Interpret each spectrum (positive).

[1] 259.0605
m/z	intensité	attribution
105.0678	2
107.0831	2
115.0527	2
123.0793	3
133.0629	3
135.0811	2
139.0767	3
143.0500	6
157.0655	3
160.0559	3
161.0595	24	C10H9O2+
162.0624	5
169.0595	2
171.0405	5
173.0950	2
175.0754	12	C11H11O2+
176.0693	2
185.0611	5
189.0560	4
190.0575	3
191.0689	4
203.0702	5	C12H11O3+
217.0492	100	C12H9O4+
218.0519	10
219.0605	3
259.0604	20	C14H11O5+ precursor
Result: Ion formula probably C14H11O5+. The call may need more than this one scan. Elutes at 3.6 min.
Candidates for C14H10O5 [M+H]+, with the chance of each: 15% Cc1cc2cc(O)cc(O)c2c2oc(O)cc(=O)c12 | 85% other

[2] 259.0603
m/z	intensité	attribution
105.0709	3
115.0538	5	C9H7+
133.0655	3
149.0586	3
161.0595	27	C10H9O2+
162.0630	2
171.0428	3
189.0539	6	C11H9O3+
199.0399	3
203.0710	3
217.0500	100	C12H9O4+
218.0532	13
219.0546	2
Result: Ion formula probably C14H11O5+. The call may need more than this one scan. Elutes at 3.7 min.
Candidates for C14H10O5 [M+H]+, with the chance of each: 15% Cc1cc2cc(O)cc(O)c2c2oc(O)cc(=O)c12 | 85% other

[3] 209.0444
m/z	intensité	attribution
93.0342	6	C6H5O+
95.0127	5	C5H3O2+
95.0469	7
105.0704	10
108.0215	22
110.0330	5
115.0550	6
121.0291	7	C7H5O2+
123.0077	21
123.0430	13
128.0605	15
133.0974	7
135.0072	28
136.0163	90	C7H4O3+•
138.0313	72	C7H6O3+•
141.0197	6
149.0235	15	C8H5O3+
150.0303	14	C8H6O3+•
151.0379	13	C8H7O3+
153.0553	8	C8H9O3+
163.0396	10	C9H7O3+
165.0148	6
166.0248	67
167.0359	6
174.0689	6
179.0335	19	C9H7O4+
181.0487	38	C9H9O4+
207.0760	5
209.0443	100	C10H9O5+ precursor
Result: Ion formula probably C10H9O5+. The call may need more than this one scan. Elutes at 3.8 min.
Candidates, with the chance of each: 7% 5,6-dimethoxy-1-benzofuran-4,7-dione, COC1=C(OC)C(=O)c2occc2C1=O as [M+H]+ | 6% COC(=O)c1cc(O)cc(OC)c1C(=O)O as [M+H-H2O]+ (in silico) | 4% 4,6-dimethoxy-1-benzofuran-2,3-dione, COc1cc(OC)c2c(c1)OC(=O)C2=O as [M+H]+ | 83% other

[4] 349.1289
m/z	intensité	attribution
131.0861	50	C10H11+
133.1013	27	C10H13+
142.0775	41	C11H10+•
143.0861	64	C11H11+
145.1001	77	C11H13+
155.0850	43	C12H11+
156.0904	31
157.0656	28	C11H9O+
157.1007	84	C12H13+
159.0825	36
171.0826	62
172.0884	34	C12H12O+•
173.0961	53	C12H13O+
175.0398	67
183.0818	28
183.1175	42	C14H15+
185.1319	62	C14H17+
187.0753	41	C12H11O2+
191.0340	26	C10H7O4+
201.0554	28	C12H9O3+
201.1266	52	C14H17O+
203.1452	36
211.1116	54	C15H15O+
213.1272	94	C15H17O+
215.0701	36	C13H11O3+
219.0280	35	C11H7O5+
223.1129	27
229.1226	78	C15H17O2+
231.1381	50	C15H19O2+
239.1072	61	C16H15O2+
241.1228	36	C16H17O2+
243.0658	31	C14H11O4+
257.1185	100
259.1334	40	C16H19O3+
272.0674	43	C15H12O5+•
285.1142	49
Result: C18H21O7+; most likely C18H20O7 as [M+H]+. No structure assigned. Elutes at 3.9 min.

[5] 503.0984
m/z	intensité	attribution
216.0421	2
229.0494	1
257.0452	2
345.0773	1
359.0917	2
373.0701	2
387.0877	6
388.0919	1
391.0814	4	C22H15O7+
392.0845	1
397.0721	2
399.0869	2
401.1006	2
415.0821	11	C24H15O7+
416.0855	3
417.0941	2
419.0768	2
425.0669	5	C25H13O7+
426.0695	1
433.0927	9	C24H17O8+
434.0951	2
443.0767	23	C25H15O8+
444.0806	7
457.0922	2
461.0876	64	C25H17O9+
462.0909	19
463.0941	3
475.1039	4
485.0876	4	C27H17O9+
486.0918	1
503.0981	100	C27H19O10+ precursor
Result: Ion formula probably C27H19O10+. Elutes at 3.9 min.
Candidates, with the chance of each: 11% Cc1cc(=O)c2c(O)c3c(O)cc(O)c(-c4c(O)cc(O)c5c(O)c6c(cc45)OCCC6=O)c3cc2o1 as [M+H]+ (in silico) | 4% 2',7'-bis-(2-carboxyethyl)-6-carboxyfluorescein, O=C(O)CCc1cc2c(-c3cc(C(=O)O)ccc3C(=O)O)c3cc(CCC(=O)O)c(=O)cc-3oc2cc1O as [M+H-H2O]+ | 85% other

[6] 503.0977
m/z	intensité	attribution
177.0542	2
203.0338	1
216.0418	2
217.0499	2
229.0480	1
345.0782	1
369.0766	1
373.0739	3
387.0860	5	C23H15O6+
388.0909	2
391.0814	4	C22H15O7+
397.0712	2
399.0856	2
401.1015	2
411.0868	2
415.0815	12	C24H15O7+
416.0847	3
417.0985	3
419.0768	2
425.0669	5
426.0723	2
429.0958	2
433.0916	12	C24H17O8+
434.0959	3
443.0767	24	C25H15O8+
444.0779	6
445.0806	2
457.0899	3	C26H17O8+
461.0874	64	C25H17O9+
462.0906	17
463.0925	4
467.0776	1
475.1028	3	C26H19O9+
485.0877	6	C27H17O9+
486.0866	1
503.0981	100	C27H19O10+ precursor
Result: Ion formula probably C27H19O10+. Elutes at 3.9 min.
Candidates, with the chance of each: 11% Cc1cc(=O)c2c(O)c3c(O)cc(O)c(-c4c(O)cc(O)c5c(O)c6c(cc45)OCCC6=O)c3cc2o1 as [M+H]+ (in silico) | 4% 2',7'-bis-(2-carboxyethyl)-6-carboxyfluorescein, O=C(O)CCc1cc2c(-c3cc(C(=O)O)ccc3C(=O)O)c3cc(CCC(=O)O)c(=O)cc-3oc2cc1O as [M+H-H2O]+ | 85% other

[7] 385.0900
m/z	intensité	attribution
97.0744	7
109.0644	3
123.0815	3
131.0858	2
135.0800	3
137.0619	4
137.0974	3
139.0837	3
157.1011	3
159.1155	5
165.0648	25
166.0761	2
183.0761	20
184.0785	4
185.1281	2
203.1456	3
208.0803	2
251.1239	2
254.1183	3
294.0506	29	C15H11NaO5+•
295.0541	6
295.1580	4
322.0453	3
325.0679	100	C16H14NaO6+
326.0733	17
327.1324	3
328.1437	3
353.0675	8
354.0704	3
385.0895	92	C18H18NaO8+ precursor
Result: [M+Na]+ of C18H18O8, probably methyl asterrate, COC(=O)c1cc(O)cc(OC)c1Oc1cc(C)cc(O)c1C(=O)OC. A better scan would help confirm this. Elutes at 4.1 min.
Candidates for C18H18O8 [M+Na]+, with the chance of each: 76% methyl asterrate, COC(=O)c1cc(O)cc(OC)c1Oc1cc(C)cc(O)c1C(=O)OC | 24% other

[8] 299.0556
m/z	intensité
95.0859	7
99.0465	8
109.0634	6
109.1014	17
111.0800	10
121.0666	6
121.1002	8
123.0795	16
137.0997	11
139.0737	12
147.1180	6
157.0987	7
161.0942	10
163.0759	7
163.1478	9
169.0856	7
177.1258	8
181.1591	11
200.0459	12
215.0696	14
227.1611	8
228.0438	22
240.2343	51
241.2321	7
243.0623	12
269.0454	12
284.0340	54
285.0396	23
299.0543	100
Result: Ion formula probably C16H11O6+. Elutes at 4.1 min.

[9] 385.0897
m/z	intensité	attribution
95.0866	6
97.0749	9
105.0687	7
106.0666	7
109.1013	6	C8H13+
111.0451	11
119.0832	6
121.1001	5	C9H13+
123.0444	9
123.1168	5
147.1154	7
151.0756	13	C9H11O2+
153.0888	6
164.0685	4
165.0663	47
166.0783	6
167.0694	5
173.1343	6
175.1486	4
179.1066	7	C11H15O2+
183.0759	28
184.0809	5
185.1343	5
192.0868	5
213.1275	5	C15H17O+
217.1592	7
235.1680	13
245.1534	12
255.1210	5
269.0842	5
287.0955	5
294.0494	22	C15H11NaO5+•
325.0688	100	C16H14NaO6+
326.0741	17
327.1335	5
385.0902	73	C18H18NaO8+ precursor
Result: [M+Na]+ of C18H18O8, probably methyl asterrate, COC(=O)c1cc(O)cc(OC)c1Oc1cc(C)cc(O)c1C(=O)OC. Elutes at 4.1 min.
Candidates for C18H18O8 [M+Na]+, with the chance of each: 79% methyl asterrate, COC(=O)c1cc(O)cc(OC)c1Oc1cc(C)cc(O)c1C(=O)OC | 21% other

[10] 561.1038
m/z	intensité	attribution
113.0624	5
121.1027	5
123.0404	10
135.0424	4
137.0589	4
167.0721	4
169.0838	5
195.1002	6
197.0832	6
211.0943	5
283.1117	4	C21H15O+
323.0533	4
351.0861	7	C20H15O6+
399.0435	5
417.0621	23
418.0609	7
419.0780	8
420.0797	6
427.0452	34
428.0516	10
441.0593	5	C25H13O8+
445.0555	100	C24H13O9+
446.0626	15	C24H14O9+•
447.0560	4	C20H15O12+
459.0697	18	C25H15O9+
469.0524	17
472.0410	9
487.0673	82	C26H15O10+
488.0702	26
488.2474	4
489.0721	5
529.0756	47	C28H17O11+
530.0796	15
542.1422	10
559.3143	4
561.1016	66	C29H21O12+ precursor
Result: C29H21O12+; most likely C29H20O12 as [M+H]+. No structure assigned. Elutes at 4.1 min.

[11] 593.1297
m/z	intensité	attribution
209.0452	5	C10H9O5+
269.1904	14
375.0849	6	C22H15O6+
377.0624	5
391.0811	12	C22H15O7+
401.0663	96	C23H13O7+
402.0694	20
417.0619	9
418.0694	6
419.0766	88	C23H15O8+
420.0813	22
421.0828	4
427.0466	28
428.0463	7
443.0761	14	C25H15O8+
445.0568	60	C24H13O9+
446.0602	23
459.0712	6	C25H15O9+
461.0876	45	C25H17O9+
462.0926	12
469.0560	26
470.0586	6
487.0662	100	C26H15O10+
488.0689	21
489.0718	5
496.1122	12
501.0819	8	C27H17O10+
505.0783	4
511.0671	4	C28H15O10+
519.0935	23	C27H19O11+
520.0954	6
529.0771	22	C28H17O11+
530.0805	8
533.1110	19
534.1144	5
575.1206	10
Result: C30H25O13+; most likely C30H24O13 as [M+H]+. No structure assigned. Elutes at 4.2 min.

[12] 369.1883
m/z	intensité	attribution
93.0708	4
95.0852	10	C7H11+
105.0675	6
107.0862	4
109.0979	4
111.0785	6	C5H12NaO+
111.1204	4
113.0559	5
115.0760	5	C6H11O2+
121.0615	8	C6H10NaO+
121.1009	7	C9H13+
123.0414	8
123.0799	5	C8H11O+
133.1002	4
135.1207	5
137.0561	6
143.0852	5	C11H11+
147.1190	4
163.0390	100	C9H7O3+
164.0417	6
165.0537	5	C9H9O3+
179.0650	7
205.1406	4
209.0799	5
209.1924	8
217.0499	13
219.1020	5
237.1108	8
255.1987	4
259.0629	8
271.0594	38
272.0671	8
311.1531	4
327.1233	16
337.1234	4
369.1888	11	C17H30NaO7+ precursor
Result: Tentatively 3-Hydroxytetradecane-1,3,4-tricarboxylate, CCCCCCCCCCC(C(=O)O)C(O)(CCC(=O)O)C(=O)O or a related isomer (C17H30O7, [M+Na]+). A better scan would help confirm this. Elutes at 4.4 min.
Candidates for C17H30O7 [M+Na]+, with the chance of each: 27% 3-Hydroxytetradecane-1,3,4-tricarboxylate, CCCCCCCCCCC(C(=O)O)C(O)(CCC(=O)O)C(=O)O | 9% 2-hydroxytetradecane-1,2,3-tricarboxylic acid, CCCCCCCCCCCC(C(=O)O)C(O)(CC(=O)O)C(=O)O | 64% other

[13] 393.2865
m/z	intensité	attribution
95.0832	6
123.0851	9
139.0069	5
149.0985	5
149.1272	4
150.0945	5
161.1317	4	C12H17+
209.0790	5
209.1300	4
221.1165	9	C13H17O3+
223.0907	4
275.1714	6
293.2081	4
302.1864	30	C19H26O3+•
376.2603	100	C21H34N3O3+
377.2628	24
378.2701	6
391.2419	4
Result: Tentatively CC(C)(C)C(=O)Nc1cc(NC(=O)C(C)(C)C)cc(NC(=O)C(C)(C)C)c1 (C21H33N3O3, [M+NH4]+). Elutes at 4.5 min.
Candidates for C21H33N3O3 [M+NH4]+, with the chance of each: 62% CC(C)(C)C(=O)Nc1cc(NC(=O)C(C)(C)C)cc(NC(=O)C(C)(C)C)c1 | 5% N-[3,5-bis(2-methylbutanoylamino)phenyl]-2-methylbutanamide, CCC(C)C(=O)Nc1cc(NC(=O)C(C)CC)cc(NC(=O)C(C)CC)c1 | 33% other

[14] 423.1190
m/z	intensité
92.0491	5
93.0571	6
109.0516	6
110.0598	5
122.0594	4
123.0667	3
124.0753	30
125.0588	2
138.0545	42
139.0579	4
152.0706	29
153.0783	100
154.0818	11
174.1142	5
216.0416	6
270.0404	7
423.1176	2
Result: By mass alone: 152.0706 C8H10NO2+, 138.0545 C7H8NO2+, 124.0753 C7H10NO+, 110.0598 C6H8NO+, 92.0491 C6H6N+. No formula scored well. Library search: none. Elutes at 4.7 min.

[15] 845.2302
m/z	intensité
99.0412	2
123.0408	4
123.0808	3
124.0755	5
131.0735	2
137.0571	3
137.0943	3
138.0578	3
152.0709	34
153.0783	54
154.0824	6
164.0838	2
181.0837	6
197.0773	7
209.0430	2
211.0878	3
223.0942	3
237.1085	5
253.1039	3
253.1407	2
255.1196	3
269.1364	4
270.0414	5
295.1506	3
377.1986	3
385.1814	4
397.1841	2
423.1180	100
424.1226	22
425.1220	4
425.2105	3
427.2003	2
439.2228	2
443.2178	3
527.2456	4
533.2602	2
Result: The ion at 423.1180 would be the monomer if this is a proton-bound dimer. By mass alone: 152.0709 C8H10NO2+, 124.0755 C7H10NO+. No formula scored well. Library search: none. Elutes at 4.8 min.

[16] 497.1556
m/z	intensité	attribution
109.0504	4	C3H9O4+
121.0588	3
123.0407	9
123.0808	4	C8H11O+
124.0431	4
124.0750	21	C7H10NO+
137.0608	5
138.0551	9	C7H8NO2+
139.0736	6
149.0225	7	C8H5O3+
152.0709	55	C8H10NO2+
153.0783	58	C8H11NO2+•
154.0821	10
179.0659	3
179.1064	3
181.0833	3
193.0857	4
194.0873	3
197.0830	3
209.0448	100	C10H9O5+
209.0756	7
210.0481	8
219.0270	4
236.1497	11
237.1115	5	C13H17O4+
237.1561	3
249.1100	4
267.1227	4
269.1308	4
281.1001	4
289.1183	8	C15H17N2O4+
290.1208	4
309.1686	3
315.0971	75	C16H15N2O5+
316.0993	11
495.2611	11
Result: C25H25N2O9+; most likely C25H24N2O9 as [M+H]+. No structure assigned. Elutes at 5.0 min.

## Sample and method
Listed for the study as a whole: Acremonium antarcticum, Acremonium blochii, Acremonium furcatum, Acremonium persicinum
Acquired on: impact HD
Preparation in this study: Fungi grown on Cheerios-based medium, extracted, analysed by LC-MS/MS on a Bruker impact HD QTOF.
Study design: Fungal isolates from a culture collection were grown on a Cheerios-based medium and profiled by LC-MS/MS for molecular networking. The runs include many fungal isolates, medium-only Cheerios controls, blanks and pooled QC.
Medium: Cheerios-based medium
Method: LC-MS/MS, Bruker impact HD
Study: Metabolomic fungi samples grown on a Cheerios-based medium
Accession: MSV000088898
